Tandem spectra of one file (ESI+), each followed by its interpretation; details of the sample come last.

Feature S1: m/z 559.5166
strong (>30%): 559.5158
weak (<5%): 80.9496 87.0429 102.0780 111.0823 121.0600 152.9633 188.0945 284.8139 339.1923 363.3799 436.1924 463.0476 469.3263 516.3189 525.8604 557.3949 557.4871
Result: Tentative composition C34H68N2NaO2+. This ion alone may not settle the call. Eluted at 10.5 min.

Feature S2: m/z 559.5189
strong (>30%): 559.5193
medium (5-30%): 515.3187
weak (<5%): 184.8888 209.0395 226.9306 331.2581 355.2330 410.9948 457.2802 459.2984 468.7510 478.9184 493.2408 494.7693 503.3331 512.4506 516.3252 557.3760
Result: Tentative composition C34H68N2NaO2+. This ion alone may not settle the call. Eluted at 10.5 min.

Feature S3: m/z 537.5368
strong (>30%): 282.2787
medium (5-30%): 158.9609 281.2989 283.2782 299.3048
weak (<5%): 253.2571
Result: Tentatively N-[2-(hexadecanoylamino)ethyl]hexadecanamide, CCCCCCCCCCCCCCCC(=O)NCCNC(=O)CCCCCCCCCCCCCCC or a related isomer (C34H68N2O2, [M+H]+). Likely class: Fatty Acyls. A better scan would help confirm this. Eluted at 10.5 min.
Chance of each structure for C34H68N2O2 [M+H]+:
- N-[2-(hexadecanoylamino)ethyl]hexadecanamide, CCCCCCCCCCCCCCCC(=O)NCCNC(=O)CCCCCCCCCCCCCCC, p=0.51
- not listed, p=0.49
Peak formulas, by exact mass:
- 282.2787 = C18H36NO+
- 299.3048 = C18H39N2O+

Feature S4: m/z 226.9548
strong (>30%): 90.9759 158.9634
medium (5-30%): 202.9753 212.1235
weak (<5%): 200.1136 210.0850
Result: Likely inorganic or metal-containing ion. A better scan would help confirm this. Eluted at 10.2 min.

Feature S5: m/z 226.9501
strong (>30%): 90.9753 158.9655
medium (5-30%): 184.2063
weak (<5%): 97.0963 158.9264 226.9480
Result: Probably not a sample metabolite as such: salt cluster ion, C3H3O6Na4+. A better scan would help confirm this. Eluted at 10.2 min.

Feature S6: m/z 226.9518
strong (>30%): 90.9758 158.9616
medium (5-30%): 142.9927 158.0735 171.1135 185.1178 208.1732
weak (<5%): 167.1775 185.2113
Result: Probably not a sample metabolite as such: salt cluster ion, C3HO4F3Na3+. Eluted at 10.1 min.

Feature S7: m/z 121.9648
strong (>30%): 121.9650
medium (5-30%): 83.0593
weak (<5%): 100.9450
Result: Likely inorganic or metal-containing ion. A better scan would help confirm this. Eluted at 10.1 min.

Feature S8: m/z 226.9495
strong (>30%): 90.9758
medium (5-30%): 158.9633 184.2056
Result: Likely inorganic or metal-containing ion. A better scan would help confirm this. Eluted at 10.1 min.

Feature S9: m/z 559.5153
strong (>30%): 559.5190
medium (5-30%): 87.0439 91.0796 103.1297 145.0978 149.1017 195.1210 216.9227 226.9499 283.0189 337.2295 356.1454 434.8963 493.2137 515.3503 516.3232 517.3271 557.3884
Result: Tentative composition C34H68N2NaO2+. This ion alone may not settle the call. Eluted at 10.5 min.

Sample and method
MS platform: maXis
Study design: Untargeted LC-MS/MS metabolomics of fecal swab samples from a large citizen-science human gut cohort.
Run type: blank
Data set: AmericanGut3K dataset
Keywords: Fecal
